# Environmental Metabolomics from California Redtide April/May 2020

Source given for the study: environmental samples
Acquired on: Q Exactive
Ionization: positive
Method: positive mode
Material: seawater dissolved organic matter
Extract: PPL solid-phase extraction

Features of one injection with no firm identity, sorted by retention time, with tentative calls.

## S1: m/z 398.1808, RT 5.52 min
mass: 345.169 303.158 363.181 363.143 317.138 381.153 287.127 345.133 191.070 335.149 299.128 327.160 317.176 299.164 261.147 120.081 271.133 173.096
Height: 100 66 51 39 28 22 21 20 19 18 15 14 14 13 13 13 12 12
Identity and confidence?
Likely formula C19H24O8 ([M+NH4]+, ion C19H28NO8+).

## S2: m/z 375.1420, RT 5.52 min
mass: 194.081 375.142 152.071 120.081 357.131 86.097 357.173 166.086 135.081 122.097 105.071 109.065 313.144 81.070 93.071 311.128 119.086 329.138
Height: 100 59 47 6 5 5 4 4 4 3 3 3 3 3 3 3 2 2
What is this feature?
Tentative composition C18H24NaO7+. Another ion of the same compound would help confirm this. Much of the strong signal is not assigned to this ion.

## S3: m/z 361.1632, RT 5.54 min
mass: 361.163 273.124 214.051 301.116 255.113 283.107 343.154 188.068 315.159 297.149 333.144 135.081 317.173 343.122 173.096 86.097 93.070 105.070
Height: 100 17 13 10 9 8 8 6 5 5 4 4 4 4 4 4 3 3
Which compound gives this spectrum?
Mass differences fit H2O to 343.154, CO2 to 317.173, CH2O2 to 315.159, CH2O2 + H2O to 297.149. Low-mass fragments fit 135.081 C9H11O+, 105.070 C8H9+, 93.070 C7H9+, 86.097 C5H12N+. Possible markers: 86.097 (leucine or isoleucine immonium). No formula scored well. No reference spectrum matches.

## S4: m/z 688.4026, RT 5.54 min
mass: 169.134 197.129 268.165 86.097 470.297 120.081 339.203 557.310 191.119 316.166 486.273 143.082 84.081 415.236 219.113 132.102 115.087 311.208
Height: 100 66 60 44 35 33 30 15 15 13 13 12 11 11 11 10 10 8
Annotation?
Likely formula C34H53N7O8 ([M+H]+, ion C34H54N7O8+).
Annotated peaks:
- 84.081: C5H10N+
- 86.097: C5H12N+
- 115.087: C5H11N2O+
- 120.081: C8H10N+
- 132.102: C6H14NO2+
- 143.082: C6H11N2O2+
- 169.134: C9H17N2O+
- 191.119: C11H15N2O+
- 197.129: C10H17N2O2+
- 219.113: C12H15N2O2+
- 268.165: C13H22N3O3+
- 311.208: C15H27N4O3+
- 316.166: C17H22N3O3+
- 339.203: C16H27N4O4+
- 415.236: C22H31N4O4+
- 470.297: C22H40N5O6+

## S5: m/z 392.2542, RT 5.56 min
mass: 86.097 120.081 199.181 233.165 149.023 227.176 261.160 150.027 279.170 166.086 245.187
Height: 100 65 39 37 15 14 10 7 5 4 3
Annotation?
[M+H]+ of C21H33N3O4; a weak lead is Leu-Leu-Phe, CC(C)CC(N)C(=O)NC(CC(C)C)C(=O)NC(Cc1ccccc1)C(=O)O or something close to it.
Chance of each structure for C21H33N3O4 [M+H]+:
- Leu-Leu-Phe, CC(C)CC(N)C(=O)NC(CC(C)C)C(=O)NC(Cc1ccccc1)C(=O)O 21%
- Ile-Leu-Phe, CCC(C)C(N)C(=O)NC(CC(C)C)C(=O)NC(Cc1ccccc1)C(=O)O 5%
- Leu-Ile-Phe, CCC(C)C(NC(=O)C(N)CC(C)C)C(=O)NC(Cc1ccccc1)C(=O)O 5%
- Ile-Ile-Phe, CCC(C)C(N)C(=O)NC(C(=O)NC(Cc1ccccc1)C(=O)O)C(C)CC 4%
- none of these 65%
Annotated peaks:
- 86.097: C5H12N+
- 120.081: C8H10N+
- 149.023: C8H5O3+
- 166.086: C9H12NO2+
- 199.181: C11H23N2O+ loss of C10H11NO3
- 227.176: C12H23N2O2+ loss of C9H11NO2
- 233.165: C14H21N2O+ loss of C7H13NO3
- 261.160: C15H21N2O2+ loss of C6H13NO2
- 279.170: C15H23N2O3+ loss of C6H11NO

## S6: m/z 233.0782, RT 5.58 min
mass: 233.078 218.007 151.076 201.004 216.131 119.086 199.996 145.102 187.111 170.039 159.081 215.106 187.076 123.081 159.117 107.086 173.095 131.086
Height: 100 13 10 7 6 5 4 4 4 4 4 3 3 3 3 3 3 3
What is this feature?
Tentative composition C11H14NaO4+. This scan alone may not settle the call.

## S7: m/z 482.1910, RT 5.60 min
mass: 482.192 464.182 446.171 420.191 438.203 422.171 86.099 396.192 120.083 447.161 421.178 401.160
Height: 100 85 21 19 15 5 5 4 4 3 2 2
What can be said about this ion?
Likely formula C25H27N3O7 ([M+H]+, ion C25H28N3O7+).
Annotated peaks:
- 396.192: C22H26N3O4+ loss of C3H2O3
- 420.191: C24H26N3O4+ loss of CH2O3
- 422.171: C23H24N3O5+ loss of C2H4O2
- 438.203: C24H28N3O5+ loss of CO2
- 446.171: C25H24N3O5+ loss of 2 H2O
- 464.182: C25H26N3O6+ loss of H2O
- 482.192: precursor

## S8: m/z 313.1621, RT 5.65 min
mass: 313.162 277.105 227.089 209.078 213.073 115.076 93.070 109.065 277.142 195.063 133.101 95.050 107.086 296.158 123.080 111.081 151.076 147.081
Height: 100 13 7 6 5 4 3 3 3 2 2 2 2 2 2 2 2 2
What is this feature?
Tentative composition C14H26NaO6+.
Annotated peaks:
- 93.070: C7H9+
- 95.050: C6H7O+
- 107.086: C8H11+
- 109.065: C7H9O+
- 111.081: C7H11O+
- 115.076: C6H11O2+ loss of C8H15NaO4
- 123.080: C8H11O+ loss of C6H15NaO5
- 133.101: C10H13+ loss of C4H13NaO6
- 147.081: C10H11O+ loss of C4H15NaO5
- 151.076: C9H11O2+ loss of C5H15NaO4
- 195.063: C8H12NaO4+ loss of C6H14O2
- 209.078: C9H14NaO4+ loss of C5H12O2
- 213.073: C8H14NaO5+ loss of C6H12O
- 227.089: C9H16NaO5+ loss of C5H10O
- 313.162: precursor

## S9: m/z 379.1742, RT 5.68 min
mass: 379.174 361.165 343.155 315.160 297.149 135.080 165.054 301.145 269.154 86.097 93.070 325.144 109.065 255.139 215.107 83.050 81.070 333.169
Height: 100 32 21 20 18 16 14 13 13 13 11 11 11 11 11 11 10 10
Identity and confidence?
Mass differences fit H2O to 361.165, 2 H2O to 343.155, 3 H2O to 325.144, CH2O2 + H2O to 315.160. Low-mass fragments fit 135.080 C9H11O+, 109.065 C7H9O+, 93.070 C7H9+, 86.097 C5H12N+, 83.050 C5H7O+, 81.070 C6H9+. Possible markers: 86.097 (leucine or isoleucine immonium). No formula scored well. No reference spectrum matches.

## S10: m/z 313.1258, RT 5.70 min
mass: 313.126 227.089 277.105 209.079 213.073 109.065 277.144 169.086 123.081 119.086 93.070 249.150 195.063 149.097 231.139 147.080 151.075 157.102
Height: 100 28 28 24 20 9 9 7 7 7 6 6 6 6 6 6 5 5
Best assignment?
Mass differences fit 2 H2O to 277.105. Low-mass fragments fit 157.102 C12H13+, 149.097 C10H13O+, 123.081 C8H11O+, 119.086 C9H11+, 109.065 C7H9O+, 93.070 C7H9+. No formula scored well. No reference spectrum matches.

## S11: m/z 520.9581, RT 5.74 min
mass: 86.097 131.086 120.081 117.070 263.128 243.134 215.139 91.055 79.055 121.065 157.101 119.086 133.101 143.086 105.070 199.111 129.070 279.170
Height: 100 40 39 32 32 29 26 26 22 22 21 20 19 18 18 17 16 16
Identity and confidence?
Low-mass fragments fit 157.101 C12H13+, 143.086 C11H11+, 133.101 C10H13+, 131.086 C10H11+, 129.070 C10H9+, 121.065 C8H9O+, 120.081 C8H10N+, 119.086 C9H11+, 117.070 C9H9+, 105.070 C8H9+, 91.055 C7H7+, 86.097 C5H12N+, 79.055 C6H7+. Possible markers: 120.081 (phenylalanine immonium), 91.055 (benzyl or tropylium), 86.097 (leucine or isoleucine immonium). No formula scored well. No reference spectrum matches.

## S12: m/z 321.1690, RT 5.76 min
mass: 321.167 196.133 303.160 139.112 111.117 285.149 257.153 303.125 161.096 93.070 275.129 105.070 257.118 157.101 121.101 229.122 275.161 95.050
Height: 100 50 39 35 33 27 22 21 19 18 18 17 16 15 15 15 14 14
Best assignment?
Mass differences fit H2O to 303.160, 2 H2O to 285.149, C2H6O to 275.129, CH2O2 + H2O to 257.153. Low-mass fragments fit 157.101 C12H13+, 139.112 C9H15O+, 121.101 C9H13+, 111.117 C8H15+, 105.070 C8H9+, 95.050 C6H7O+, 93.070 C7H9+. No formula scored well. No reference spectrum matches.

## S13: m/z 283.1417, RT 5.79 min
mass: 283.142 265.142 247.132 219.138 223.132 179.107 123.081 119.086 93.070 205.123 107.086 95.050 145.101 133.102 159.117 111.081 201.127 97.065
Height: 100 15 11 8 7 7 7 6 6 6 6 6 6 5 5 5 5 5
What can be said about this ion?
Likely formula C15H20N2O2 ([M+Na]+, ion C15H20N2NaO2+). Another ion of the same compound would help confirm this.
Annotated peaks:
- 93.070: C7H9+ loss of C8H11N2NaO2
- 95.050: C6H7O+ loss of C9H13N2NaO
- 97.065: C6H9O+ loss of C9H11N2NaO
- 107.086: C8H11+ loss of C7H9N2NaO2
- 111.081: C7H11O+ loss of C8H9N2NaO
- 119.086: C9H11+ loss of C6H9N2NaO2
- 123.081: C8H11O+ loss of C7H9N2NaO
- 133.102: C10H13+ loss of C5H7N2NaO2
- 145.101: C11H13+ loss of C4H7N2NaO2
- 159.117: C12H15+ loss of C3H5N2NaO2
- 179.107: C11H15O2+ loss of C4H5N2Na
- 201.127: C14H17O+ loss of CH3N2NaO
- 205.123: C13H17O2+ loss of C2H3N2Na
- 219.138: C14H19O2+ loss of CHN2Na
- 283.142: precursor

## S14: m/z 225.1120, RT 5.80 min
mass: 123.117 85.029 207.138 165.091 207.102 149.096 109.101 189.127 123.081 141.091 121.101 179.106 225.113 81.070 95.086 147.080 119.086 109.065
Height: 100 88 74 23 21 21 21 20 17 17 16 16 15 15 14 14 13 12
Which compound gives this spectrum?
Likely formula C12H16O4 ([M+H]+, ion C12H17O4+).
Annotated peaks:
- 81.070: C6H9+ loss of C6H8O4
- 85.029: C4H5O2+ loss of C8H12O2
- 95.086: C7H11+ loss of C5H6O4
- 109.065: C7H9O+ loss of C5H8O3
- 109.101: C8H13+ loss of C4H4O4
- 119.086: C9H11+ loss of C3H6O4
- 121.101: C9H13+ loss of C3H4O4
- 123.081: C8H11O+ loss of C4H6O3
- 123.117: C9H15+ loss of C3H2O4
- 141.091: C8H13O2+ loss of C4H4O2
- 147.080: C10H11O+ loss of C2H6O3
- 149.096: C10H13O+ loss of C2H4O3
- 165.091: C10H13O2+ loss of C2H4O2
- 179.106: C11H15O2+ loss of CH2O2
- 207.102: C12H15O3+ loss of H2O
- 225.113: precursor

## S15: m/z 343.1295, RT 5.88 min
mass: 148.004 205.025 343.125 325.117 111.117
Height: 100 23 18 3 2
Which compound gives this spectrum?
Likely formula C13H24N2O5S ([M+Na]+, ion C13H24N2NaO5S+).
Chance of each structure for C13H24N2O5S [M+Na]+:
- CCCCCCC=CC(=O)NCC(=O)NCCS(=O)(=O)O (in silico) 15%
- none of these 85%
Annotated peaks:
- 205.025: C4H10N2NaO4S+ loss of C9H14O

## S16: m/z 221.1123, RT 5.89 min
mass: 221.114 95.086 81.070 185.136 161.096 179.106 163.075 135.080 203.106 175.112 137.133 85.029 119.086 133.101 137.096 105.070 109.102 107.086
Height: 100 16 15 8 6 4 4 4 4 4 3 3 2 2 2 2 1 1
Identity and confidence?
Mass differences fit HCl to 185.136. Low-mass fragments fit 133.101 C10H13+, 119.086 C9H11+, 109.102 C8H13+, 107.086 C8H11+, 105.070 C8H9+, 95.086 C7H11+, 85.029 C4H5O2+, 81.070 C6H9+. Candidate ion formulas, none certain: C11H22ClS+, score 0.09. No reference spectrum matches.

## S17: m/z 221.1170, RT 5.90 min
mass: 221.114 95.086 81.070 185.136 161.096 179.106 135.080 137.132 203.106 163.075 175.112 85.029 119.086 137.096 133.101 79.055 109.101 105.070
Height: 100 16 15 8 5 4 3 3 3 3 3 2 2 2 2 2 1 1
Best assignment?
Mass differences fit H2O to 203.106, C2H2O to 179.106, CH2O2 to 175.112, C2H4O2 to 161.096. Low-mass fragments fit 137.096 C9H13O+, 135.080 C9H11O+, 133.101 C10H13+, 119.086 C9H11+, 109.101 C8H13+, 105.070 C8H9+, 95.086 C7H11+, 85.029 C4H5O2+, 81.070 C6H9+, 79.055 C6H7+. No formula scored well. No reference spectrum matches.

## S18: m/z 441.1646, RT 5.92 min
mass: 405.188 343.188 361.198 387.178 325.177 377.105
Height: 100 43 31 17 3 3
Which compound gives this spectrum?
Likely formula C20H31ClO7 ([M+Na]+, ion C20H31ClNaO7+).
Annotated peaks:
- 343.188: C19H28NaO4+ loss of CH3ClO3
- 361.198: C19H30NaO5+ loss of CHClO2
- 405.188: C20H30NaO7+ loss of HCl

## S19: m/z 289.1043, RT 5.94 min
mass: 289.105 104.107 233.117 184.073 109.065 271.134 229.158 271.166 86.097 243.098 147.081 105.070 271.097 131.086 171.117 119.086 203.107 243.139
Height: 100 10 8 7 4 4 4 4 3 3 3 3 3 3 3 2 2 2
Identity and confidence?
Mass differences fit CH2O2 to 243.098. Low-mass fragments fit 131.086 C10H11+, 119.086 C9H11+, 109.065 C7H9O+, 105.070 C8H9+, 104.107 C5H14NO+, 86.097 C5H12N+. Possible markers: 104.107 (choline). No formula scored well. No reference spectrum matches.

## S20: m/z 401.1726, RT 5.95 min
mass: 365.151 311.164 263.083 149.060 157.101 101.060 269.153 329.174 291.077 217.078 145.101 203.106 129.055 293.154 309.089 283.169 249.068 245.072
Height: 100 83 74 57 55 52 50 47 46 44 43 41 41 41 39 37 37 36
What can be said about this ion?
Mass differences fit 2 H2O to 365.151. Low-mass fragments fit 157.101 C12H13+, 145.101 C11H13+, 129.055 C6H9O3+, 101.060 C5H9O2+. No formula scored well. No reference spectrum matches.

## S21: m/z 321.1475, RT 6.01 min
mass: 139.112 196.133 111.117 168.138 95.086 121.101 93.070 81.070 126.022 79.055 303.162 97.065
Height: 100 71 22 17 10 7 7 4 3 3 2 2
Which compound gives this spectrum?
Tentative composition C13H25N2O5S+. Likely class: Carboxylic acids and derivatives.
Chance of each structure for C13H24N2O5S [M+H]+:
- CCCCCCC=CC(=O)NCC(=O)NCCS(=O)(=O)O (in silico) 14%
- none of these 86%
Annotated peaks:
- 81.070: C6H9+
- 93.070: C7H9+
- 95.086: C7H11+
- 111.117: C8H15+
- 121.101: C9H13+
- 139.112: C9H15O+ loss of C4H10N2O4S
- 168.138: C10H18NO+ loss of C3H7NO4S
- 196.133: C11H18NO2+ loss of C2H7NO3S

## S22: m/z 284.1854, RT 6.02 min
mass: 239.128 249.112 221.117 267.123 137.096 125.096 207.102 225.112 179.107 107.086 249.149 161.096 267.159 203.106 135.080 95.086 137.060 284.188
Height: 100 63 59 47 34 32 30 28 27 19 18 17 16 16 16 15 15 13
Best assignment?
Likely formula C15H22O4 ([M+NH4]+, ion C15H26NO4+).
Annotated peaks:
- 95.086: C7H11+ loss of C8H15NO4
- 107.086: C8H11+ loss of C7H15NO4
- 125.096: C8H13O+ loss of C7H13NO3
- 135.080: C9H11O+ loss of C6H15NO3
- 137.060: C8H9O2+ loss of C7H17NO2
- 137.096: C9H13O+ loss of C6H13NO3
- 179.107: C11H15O2+ loss of C4H11NO2
- 207.102: C12H15O3+ loss of C3H11NO
- 221.117: C13H17O3+ loss of C2H9NO
- 225.112: C12H17O4+ loss of C3H9N
- 239.128: C13H19O4+ loss of C2H7N
- 249.149: C15H21O3+ loss of H2O + NH3
- 267.159: C15H23O4+ loss of NH3
- 284.188: precursor

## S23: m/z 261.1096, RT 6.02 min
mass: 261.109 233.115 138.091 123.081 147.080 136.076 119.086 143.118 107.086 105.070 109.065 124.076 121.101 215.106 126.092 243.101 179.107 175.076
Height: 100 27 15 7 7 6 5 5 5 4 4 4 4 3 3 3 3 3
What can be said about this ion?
Likely formula C13H18O4 ([M+Na]+, ion C13H18NaO4+). Another ion of the same compound would help confirm this.
Annotated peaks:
- 105.070: C8H9+ loss of C5H9NaO4
- 107.086: C8H11+ loss of C5H7NaO4
- 109.065: C7H9O+ loss of C6H9NaO3
- 119.086: C9H11+ loss of C4H7NaO4
- 121.101: C9H13+ loss of C4H5NaO4
- 123.081: C8H11O+ loss of C5H7NaO3
- 147.080: C10H11O+ loss of C3H7NaO3
- 175.076: C11H11O2+ loss of C2H7NaO2
- 179.107: C11H15O2+ loss of C2H3NaO2
- 233.115: C12H18NaO3+ loss of CO
- 261.109: precursor

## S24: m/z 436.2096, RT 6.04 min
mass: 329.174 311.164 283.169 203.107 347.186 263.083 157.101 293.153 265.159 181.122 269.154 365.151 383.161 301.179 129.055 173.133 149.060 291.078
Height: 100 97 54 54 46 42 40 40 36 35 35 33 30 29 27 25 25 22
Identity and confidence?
Reads as calcium adduct ion (CaC17H36N2O8+).

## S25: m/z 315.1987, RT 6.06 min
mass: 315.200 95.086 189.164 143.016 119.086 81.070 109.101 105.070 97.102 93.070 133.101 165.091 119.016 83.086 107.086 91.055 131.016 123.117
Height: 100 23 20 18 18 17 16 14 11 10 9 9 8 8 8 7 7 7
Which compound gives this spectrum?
Candidate ion formulas, none certain: C17H31O3S+, score 0.64. If C17H31O3S+: assigned ions: 189.164 C14H21+, 165.091 C10H13O2+, 143.016 C6H7O2S+, 133.101 C10H13+, 131.016 C5H7O2S+, 123.117 C9H15+, 119.086 C9H11+, 119.016 C4H7O2S+, 109.101 C8H13+, 107.086 C8H11+, 105.070 C8H9+, 97.102 C7H13+, 95.086 C7H11+, 93.070 C7H9+, 91.055 C7H7+, 83.086 C6H11+, 81.070 C6H9+. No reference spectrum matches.
